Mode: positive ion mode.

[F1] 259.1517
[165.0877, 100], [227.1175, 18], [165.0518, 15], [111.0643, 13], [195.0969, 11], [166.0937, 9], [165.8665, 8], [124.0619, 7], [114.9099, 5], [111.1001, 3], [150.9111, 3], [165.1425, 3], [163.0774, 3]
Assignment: Likely formula C9H18N6O3 ([M+H]+, ion C9H19N6O3+). A better scan would help confirm this. Estimated probability 0.90. RT = 1.6 min.
Peaks: 165.0518: C7H7N3O2+•; 165.0877: C6H9N6+
Structure candidates for C9H18N6O3 [M+H]+, most likely first: COCNc1nc(NCOC)nc(NCOC)n1: 0.41; COCNc1nc(N)nc(N(COC)COC)n1: 0.22; not listed: 0.37

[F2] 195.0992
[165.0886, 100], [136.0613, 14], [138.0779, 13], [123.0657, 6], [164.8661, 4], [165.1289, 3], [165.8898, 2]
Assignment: Ion formula probably C7H11N6O+. May be an in-source fragment. Estimated probability 0.63. RT = 2.0 min.
Peaks: 123.0657: C5H7N4+; 136.0613: C5H6N5+; 138.0779: C5H8N5+; 165.0886: C6H9N6+

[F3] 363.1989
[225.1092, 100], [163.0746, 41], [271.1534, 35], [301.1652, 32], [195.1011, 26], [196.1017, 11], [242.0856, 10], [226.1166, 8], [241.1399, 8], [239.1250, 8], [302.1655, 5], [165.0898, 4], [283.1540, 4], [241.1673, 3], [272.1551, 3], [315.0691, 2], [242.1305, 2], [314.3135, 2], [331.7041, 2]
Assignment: Likely formula C13H26N6O6 ([M+H]+, ion C13H27N6O6+). Estimated probability 0.77. RT = 2.3 min.
Peaks: 225.1092: C7H17N2O6+; 239.1250: C8H19N2O6+; 271.1534: C12H21N3O4+•
Structure candidates for C13H26N6O6 [M+H]+, most likely first: COCN(CO)c1nc(N(CO)COC)nc(N(COC)COC)n1: 0.51; COCN(COC)c1nc(N(CO)CO)nc(N(COC)COC)n1: 0.08; not listed: 0.41

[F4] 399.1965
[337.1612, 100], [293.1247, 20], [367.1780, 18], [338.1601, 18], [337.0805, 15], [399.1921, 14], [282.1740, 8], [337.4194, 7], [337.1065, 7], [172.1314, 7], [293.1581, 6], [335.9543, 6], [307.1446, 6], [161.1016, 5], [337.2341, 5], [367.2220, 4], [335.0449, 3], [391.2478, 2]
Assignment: Ion formula probably C14H28N6NaO6+. This ion alone may not settle the call. RT = 2.5 min

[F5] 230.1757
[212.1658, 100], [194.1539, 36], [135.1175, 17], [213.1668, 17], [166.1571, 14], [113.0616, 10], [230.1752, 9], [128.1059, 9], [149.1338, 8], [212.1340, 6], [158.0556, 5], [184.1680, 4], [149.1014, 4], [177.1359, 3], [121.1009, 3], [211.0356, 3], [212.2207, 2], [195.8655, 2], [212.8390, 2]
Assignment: The ion is C12H24NO3+. A better scan would help confirm this. RT = 2.6 min

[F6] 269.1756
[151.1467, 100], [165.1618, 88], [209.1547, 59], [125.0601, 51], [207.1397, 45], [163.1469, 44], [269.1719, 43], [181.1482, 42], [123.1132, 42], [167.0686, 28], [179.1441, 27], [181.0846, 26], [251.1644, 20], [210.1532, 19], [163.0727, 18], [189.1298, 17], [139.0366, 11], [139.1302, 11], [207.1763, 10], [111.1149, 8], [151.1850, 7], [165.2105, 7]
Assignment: Ion formula probably C15H25O4+. A better scan would help confirm this. RT = 3.6 min

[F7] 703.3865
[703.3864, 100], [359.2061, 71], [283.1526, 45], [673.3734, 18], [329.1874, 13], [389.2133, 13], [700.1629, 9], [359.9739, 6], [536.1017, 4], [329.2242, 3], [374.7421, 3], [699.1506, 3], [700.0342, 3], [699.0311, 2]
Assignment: Neutral losses: CH2O to 673.3734. Tentative formulas, best first: C42H55O9+ (67% of fragment height); C35H59O14+ (72% of fragment height). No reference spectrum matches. RT = 3.8 min

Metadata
Organism or sample type: Salinispora fenicalii
Acquired on: 6520 Quadrupole Time-of-Flight LC/MS
Medium: A1 medium
Setting: isolation site: Palau
Extract: ethyl acetate
Time: day 7
Strain: CNR_942
Study: Salinispora chemotyping project
MassIVE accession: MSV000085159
